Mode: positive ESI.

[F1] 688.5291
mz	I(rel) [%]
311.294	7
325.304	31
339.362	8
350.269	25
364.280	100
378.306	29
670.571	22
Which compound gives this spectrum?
The ion is C38H75NO7P+. This scan alone may not settle the call. tR 21.1 min.

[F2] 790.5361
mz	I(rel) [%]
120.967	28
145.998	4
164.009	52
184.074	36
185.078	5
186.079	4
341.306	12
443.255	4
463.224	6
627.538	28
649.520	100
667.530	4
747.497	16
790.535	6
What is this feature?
Tentative composition C43H78NNaO8P+. This scan alone may not settle the call. tR 21.2 min.
Assigned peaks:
- 164.009 C2H8NNaO4P+
- 341.306 C21H41O3+
- 463.224 C23H37NaO6P+
- 627.538 C41H71O4+
- 747.497 C41H73NaO8P+ loss of C2H5N
- 790.535 C43H78NNaO8P+ (precursor)

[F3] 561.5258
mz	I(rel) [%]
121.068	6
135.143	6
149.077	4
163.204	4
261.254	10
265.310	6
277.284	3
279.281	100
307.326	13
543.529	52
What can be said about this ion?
Tentative composition C37H69O3+. This scan alone may not settle the call. Much of the strong signal is not assigned to this ion. tR 21.9 min.

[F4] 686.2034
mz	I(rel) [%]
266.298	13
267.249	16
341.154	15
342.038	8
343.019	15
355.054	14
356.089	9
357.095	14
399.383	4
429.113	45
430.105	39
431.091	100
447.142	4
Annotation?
Reads as siloxane background ion. This scan alone may not settle the call. tR 21.9 min.

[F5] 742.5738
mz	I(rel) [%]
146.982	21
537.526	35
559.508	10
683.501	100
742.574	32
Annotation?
C40H82NNaO7P+; most likely C40H82NO7P as [M+Na]+. No structure assigned. tR 21.6 min.
Assigned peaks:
- 146.982 C2H5NaO4P+
- 537.526 C35H69O3+
- 559.508 C35H68NaO3+
- 683.501 C37H73NaO7P+ loss of C3H9N
- 742.574 C40H82NNaO7P+ (precursor)

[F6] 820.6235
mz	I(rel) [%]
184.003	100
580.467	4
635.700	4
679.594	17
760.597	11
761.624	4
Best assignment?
Tentative composition C48H87NO7P+. This scan alone may not settle the call. tR 21.4 min.

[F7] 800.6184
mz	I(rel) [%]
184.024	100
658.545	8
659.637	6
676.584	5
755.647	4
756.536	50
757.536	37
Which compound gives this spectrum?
Tentative composition C45H87NO8P+. This scan alone may not settle the call. tR 21.7 min.

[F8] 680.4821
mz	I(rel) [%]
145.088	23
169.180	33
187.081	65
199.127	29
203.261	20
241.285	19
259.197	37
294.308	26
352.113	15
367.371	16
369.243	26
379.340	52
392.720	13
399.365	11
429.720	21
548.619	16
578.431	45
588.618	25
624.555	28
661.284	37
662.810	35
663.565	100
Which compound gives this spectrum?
Tentative composition C42H67NO4P+. This ion alone may not settle the call. Much of the strong signal is not assigned to this ion. tR 21.3 min.

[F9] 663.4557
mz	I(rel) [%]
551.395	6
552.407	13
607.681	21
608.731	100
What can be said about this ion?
The ion is C42H64O4P+. This scan alone may not settle the call. Much of the strong signal is not assigned to this ion. tR 21.3 min.

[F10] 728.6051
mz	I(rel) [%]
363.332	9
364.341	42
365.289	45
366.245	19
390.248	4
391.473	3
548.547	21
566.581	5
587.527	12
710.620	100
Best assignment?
Tentative composition C42H82NO8+. Much of the strong signal is not assigned to this ion. tR 21.2 min.

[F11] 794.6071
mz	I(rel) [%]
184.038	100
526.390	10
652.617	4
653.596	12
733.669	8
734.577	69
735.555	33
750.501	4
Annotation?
Tentative composition C46H85NO7P+. This scan alone may not settle the call. tR 21.6 min.

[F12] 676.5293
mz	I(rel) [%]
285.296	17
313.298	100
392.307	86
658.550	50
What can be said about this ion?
Tentative composition C37H75NO7P+. tR 21.8 min.

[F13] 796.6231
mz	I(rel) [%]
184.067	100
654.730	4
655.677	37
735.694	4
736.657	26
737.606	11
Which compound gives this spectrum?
Tentative composition C46H87NO7P+. This scan alone may not settle the call. Much of the strong signal is not assigned to this ion. tR 21.9 min.

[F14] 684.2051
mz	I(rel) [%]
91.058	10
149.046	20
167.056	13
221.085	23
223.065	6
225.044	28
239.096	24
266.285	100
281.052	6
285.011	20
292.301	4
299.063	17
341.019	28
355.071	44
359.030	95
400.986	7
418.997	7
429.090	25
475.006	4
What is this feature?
Reads as siloxane background ion. tR 21.9 min.

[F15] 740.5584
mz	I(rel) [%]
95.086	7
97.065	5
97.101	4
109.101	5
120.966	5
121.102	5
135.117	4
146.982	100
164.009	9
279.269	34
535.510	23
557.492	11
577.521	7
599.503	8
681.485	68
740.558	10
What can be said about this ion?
C40H80NNaO7P+; most likely C40H80NO7P as [M+Na]+. No structure assigned. tR 21.3 min.
Assigned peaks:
- 95.086 C7H11+
- 97.065 C6H9O+
- 109.101 C8H13+
- 121.102 C9H13+
- 135.117 C10H15+
- 146.982 C2H5NaO4P+
- 164.009 C2H8NNaO4P+
- 279.269 C19H35O+
- 535.510 C35H67O3+
- 557.492 C35H66NaO3+
- 681.485 C37H71NaO7P+ loss of C3H9N
- 740.558 C40H80NNaO7P+ (precursor)

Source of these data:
Source: Homo sapiens
Acquired on: LTQ Orbitrap Velos
Run details: strain: HEK293T; time: 48 h; treatment: viral protein NSP10 plasmid; material: cells
Data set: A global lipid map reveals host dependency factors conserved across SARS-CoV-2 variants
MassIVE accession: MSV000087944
